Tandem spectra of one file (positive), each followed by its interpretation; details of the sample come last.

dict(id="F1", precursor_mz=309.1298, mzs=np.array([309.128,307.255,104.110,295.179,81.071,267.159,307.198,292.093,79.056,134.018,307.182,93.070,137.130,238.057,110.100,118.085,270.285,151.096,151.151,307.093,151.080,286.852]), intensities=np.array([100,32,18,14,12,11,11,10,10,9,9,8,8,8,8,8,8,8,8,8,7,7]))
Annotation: Fragments with one fitting formula: 118.085 C5H12NO2+, 93.070 C7H9+, 81.071 C6H9+. Formula: undetermined. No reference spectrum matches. Observed at 10.8 min.

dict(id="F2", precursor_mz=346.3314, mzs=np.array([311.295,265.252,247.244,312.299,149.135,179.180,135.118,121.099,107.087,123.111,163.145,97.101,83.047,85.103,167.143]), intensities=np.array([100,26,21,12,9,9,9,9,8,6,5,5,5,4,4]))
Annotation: Likely formula C20H40O3 ([M+NH4]+, ion C20H44NO3+). Likely class: Fatty Acyls. Estimated probability 0.95. Observed at 10.4 min.
Peaks: 97.101: C7H13+; 107.087: C8H11+; 121.099: C9H13+; 167.143: C11H19O+ (loss of C9H25NO2); 179.180: C13H23+ (loss of C7H21NO3); 265.252: C18H33O+ (loss of C2H11NO2); 311.295: C20H39O2+ (loss of H2O + NH3)
Structure candidates for C20H40O3 [M+NH4]+, most likely first: ethyl 12-hydroxyoctadecanoate, CCCCCCC(O)CCCCCCCCCCC(=O)OCC: 0.13; ethyl 9-hydroxyoctadecanoate, CCCCCCCCCC(O)CCCCCCCC(=O)OCC: 0.10; ethyl 7-hydroxyoctadecanoate, CCCCCCCCCCCC(O)CCCCCC(=O)OCC: 0.06; CCCCCCCCCCC(O)CCCCCCC(=O)OCC (in silico): 0.04; ethyl 10-hydroxyoctadecanoate, CCCCCCCCC(O)CCCCCCCCC(=O)OCC: 0.04; other: 0.63

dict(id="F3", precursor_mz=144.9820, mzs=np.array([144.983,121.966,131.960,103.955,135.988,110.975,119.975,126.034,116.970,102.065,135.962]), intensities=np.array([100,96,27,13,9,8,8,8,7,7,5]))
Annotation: Likely inorganic or metal-containing ion. Estimated probability 0.80. Observed at 10.7 min.

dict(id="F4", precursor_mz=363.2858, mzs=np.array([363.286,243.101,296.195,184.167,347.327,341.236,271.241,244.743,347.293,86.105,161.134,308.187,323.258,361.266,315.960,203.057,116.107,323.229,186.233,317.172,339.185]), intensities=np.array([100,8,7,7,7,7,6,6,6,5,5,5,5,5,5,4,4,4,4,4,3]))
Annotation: Best ion formula, uncertain: C21H40NaO3+. Another ion of the same compound would help confirm this. Observed at 10.5 min.

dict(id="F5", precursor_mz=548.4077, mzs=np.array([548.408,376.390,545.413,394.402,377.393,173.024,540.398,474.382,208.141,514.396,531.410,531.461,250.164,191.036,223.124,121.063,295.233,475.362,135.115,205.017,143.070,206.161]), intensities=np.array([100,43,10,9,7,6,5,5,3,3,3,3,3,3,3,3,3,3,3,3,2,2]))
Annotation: Likely the lipid LPE O-24:2 (C29H58NO6P, [M+H]+). This scan alone may not settle the call. Estimated probability 0.75. Observed at 10.7 min.
Peaks: 135.115: C10H15+; 143.070: C7H11O3+; 376.390: C26H50N+ (loss of C3H9O6P); 394.402: C26H52NO+ (loss of C3H7O5P); 548.408: precursor

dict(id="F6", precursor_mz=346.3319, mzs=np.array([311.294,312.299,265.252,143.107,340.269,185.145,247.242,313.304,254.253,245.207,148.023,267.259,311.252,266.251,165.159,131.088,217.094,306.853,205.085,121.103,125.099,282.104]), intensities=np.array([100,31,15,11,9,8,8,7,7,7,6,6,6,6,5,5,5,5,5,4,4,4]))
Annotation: Best ion formula, uncertain: C20H44NO3+. Estimated probability 0.57. Observed at 10.4 min.
Peaks: 143.107: C8H15O2+; 247.242: C18H31+ (loss of C2H13NO3); 265.252: C18H33O+ (loss of C2H11NO2); 311.294: C20H39O2+ (loss of H2O + NH3)
Structure candidates for C20H40O3 [M+NH4]+, most likely first: 3-hydroxyeicosanoate, CCCCCCCCCCCCCCCCCC(O)CC(=O)O: 0.21; ethyl 12-hydroxyoctadecanoate, CCCCCCC(O)CCCCCCCCCCC(=O)OCC: 0.07; 2-hydroxybutyl hexadecanoate, CCCCCCCCCCCCCCCC(=O)OCC(O)CC: 0.06; other: 0.66

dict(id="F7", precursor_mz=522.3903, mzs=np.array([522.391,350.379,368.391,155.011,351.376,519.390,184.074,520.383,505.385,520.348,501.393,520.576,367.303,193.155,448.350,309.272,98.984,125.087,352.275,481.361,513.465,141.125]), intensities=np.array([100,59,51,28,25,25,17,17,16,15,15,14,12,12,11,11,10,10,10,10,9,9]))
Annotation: The ion is C27H57NO6P+. This scan alone may not settle the call. Observed at 10.6 min.

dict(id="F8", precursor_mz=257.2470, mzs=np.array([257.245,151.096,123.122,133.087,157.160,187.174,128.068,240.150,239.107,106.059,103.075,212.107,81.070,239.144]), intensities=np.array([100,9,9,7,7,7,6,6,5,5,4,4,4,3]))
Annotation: The ion is C16H33O2+. This scan alone may not settle the call. Observed at 10.3 min.

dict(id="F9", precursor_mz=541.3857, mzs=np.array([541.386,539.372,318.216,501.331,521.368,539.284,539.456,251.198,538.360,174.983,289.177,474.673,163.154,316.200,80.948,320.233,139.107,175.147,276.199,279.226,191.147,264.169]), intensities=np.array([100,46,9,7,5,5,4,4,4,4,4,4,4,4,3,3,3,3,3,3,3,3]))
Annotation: Fragments with one fitting formula: 163.154 C6H19N4O+. Formula: undetermined. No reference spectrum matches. Observed at 10.6 min.

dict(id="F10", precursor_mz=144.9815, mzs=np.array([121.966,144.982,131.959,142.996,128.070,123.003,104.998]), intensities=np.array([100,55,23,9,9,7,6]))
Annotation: Likely inorganic or metal-containing ion. Estimated probability 0.80. Observed at 10.7 min.

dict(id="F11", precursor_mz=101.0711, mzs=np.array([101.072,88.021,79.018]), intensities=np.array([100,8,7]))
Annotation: Best ion formula, uncertain: C4H9N2O+. This scan alone may not settle the call. Observed at 10.6 min.

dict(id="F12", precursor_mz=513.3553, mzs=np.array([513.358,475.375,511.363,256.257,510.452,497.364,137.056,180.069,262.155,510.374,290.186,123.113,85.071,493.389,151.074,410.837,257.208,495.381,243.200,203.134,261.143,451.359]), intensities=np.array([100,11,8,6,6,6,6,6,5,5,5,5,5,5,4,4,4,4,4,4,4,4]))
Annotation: Best ion formula, uncertain: C30H50NaO5+. This scan alone may not settle the call. Observed at 10.7 min.

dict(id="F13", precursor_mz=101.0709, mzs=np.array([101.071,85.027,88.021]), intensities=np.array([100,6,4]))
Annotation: Best ion formula, uncertain: C4H9N2O+. This scan alone may not settle the call. Observed at 10.6 min.

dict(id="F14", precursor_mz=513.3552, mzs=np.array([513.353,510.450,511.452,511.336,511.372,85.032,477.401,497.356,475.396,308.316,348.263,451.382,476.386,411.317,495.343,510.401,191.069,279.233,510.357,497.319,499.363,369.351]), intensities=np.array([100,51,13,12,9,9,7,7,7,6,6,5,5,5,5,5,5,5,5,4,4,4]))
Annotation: Best ion formula, uncertain: C30H50NaO5+. This scan alone may not settle the call. Observed at 10.6 min.

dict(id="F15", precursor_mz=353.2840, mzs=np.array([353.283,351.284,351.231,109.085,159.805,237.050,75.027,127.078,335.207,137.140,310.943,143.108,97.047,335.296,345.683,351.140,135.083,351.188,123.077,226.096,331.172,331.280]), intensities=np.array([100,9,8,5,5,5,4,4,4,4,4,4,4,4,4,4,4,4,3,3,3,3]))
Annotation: Fragments with one fitting formula: 143.108 C8H15O2+. Formula: undetermined. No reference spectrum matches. Observed at 10.5 min.

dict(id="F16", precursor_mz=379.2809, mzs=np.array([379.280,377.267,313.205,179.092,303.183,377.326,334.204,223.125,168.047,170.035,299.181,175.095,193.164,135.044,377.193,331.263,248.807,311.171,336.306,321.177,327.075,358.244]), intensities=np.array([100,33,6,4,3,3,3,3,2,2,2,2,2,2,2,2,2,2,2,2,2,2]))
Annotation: Best ion formula, uncertain: C21H40NaO4+. This scan alone may not settle the call. Observed at 10.4 min.

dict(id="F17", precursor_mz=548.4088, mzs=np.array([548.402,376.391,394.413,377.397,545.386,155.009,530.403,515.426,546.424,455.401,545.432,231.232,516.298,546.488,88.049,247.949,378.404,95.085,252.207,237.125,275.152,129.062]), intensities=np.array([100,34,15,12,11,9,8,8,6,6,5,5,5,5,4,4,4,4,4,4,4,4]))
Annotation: Likely the lipid LPE O-24:2 (C29H58NO6P, [M+H]+). This scan alone may not settle the call. Estimated probability 0.74. Observed at 10.7 min.
Peaks: 95.085: C7H11+; 155.009: C3H8O5P+; 231.232: C14H31O2+; 376.391: C26H50N+ (loss of C3H9O6P); 548.402: precursor

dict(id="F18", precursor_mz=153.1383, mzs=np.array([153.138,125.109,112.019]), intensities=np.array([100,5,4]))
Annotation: The ion is C9H17N2+. This scan alone may not settle the call. Observed at 10.8 min.

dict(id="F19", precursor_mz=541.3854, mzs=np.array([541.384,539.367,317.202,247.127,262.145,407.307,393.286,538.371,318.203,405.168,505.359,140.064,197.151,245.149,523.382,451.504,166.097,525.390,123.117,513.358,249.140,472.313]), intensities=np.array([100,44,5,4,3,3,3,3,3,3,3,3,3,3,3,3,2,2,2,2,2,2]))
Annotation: Best ion formula, uncertain: C34H53O5+. This scan alone may not settle the call. Observed at 10.8 min.

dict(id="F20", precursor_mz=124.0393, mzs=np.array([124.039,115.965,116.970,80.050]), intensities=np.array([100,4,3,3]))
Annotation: Best ion formula, uncertain: C6H6NO2+. Observed at 10.7 min.

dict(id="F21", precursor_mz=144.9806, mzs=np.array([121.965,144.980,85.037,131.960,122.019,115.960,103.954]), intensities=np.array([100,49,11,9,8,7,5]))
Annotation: Likely inorganic or metal-containing ion. Estimated probability 0.80. Observed at 10.7 min.

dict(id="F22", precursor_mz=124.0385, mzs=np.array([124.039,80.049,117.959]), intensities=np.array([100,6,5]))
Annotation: [M+H]+ of C6H5NO2, probably nicotinic acid, O=C(O)c1cccnc1. Likely class: Pyridines and derivatives. This scan alone may not settle the call. Estimated probability 0.72. Observed at 10.7 min.
Peaks: 80.049: C5H6N+ (loss of CO2); 124.039: precursor
Structure candidates for C6H5NO2 [M+H]+, most likely first: nicotinic acid, O=C(O)c1cccnc1: 0.72; 3,4-didehydro-1,2-dihydropyridine-6-carboxylic acid, O=C(O)C1=CC#CCN1: 0.04; 1,4-dihydrofuro[3,4-b]pyrrol-6-one, O=C1OCc2cc[nH]c21: 0.04; other: 0.20

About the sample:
Source: Mus musculus
MS platform: maXis
Sample: antibiotics: none; genotype: wild type; strain: C57Bl/6; extract: ethanol-water (9:1); treatment: high-fat diet; time: 6 months; health: NASH, obesity; method: reverse phase C18, ESI positive, maXis Impact HD; material: feces
Dataset: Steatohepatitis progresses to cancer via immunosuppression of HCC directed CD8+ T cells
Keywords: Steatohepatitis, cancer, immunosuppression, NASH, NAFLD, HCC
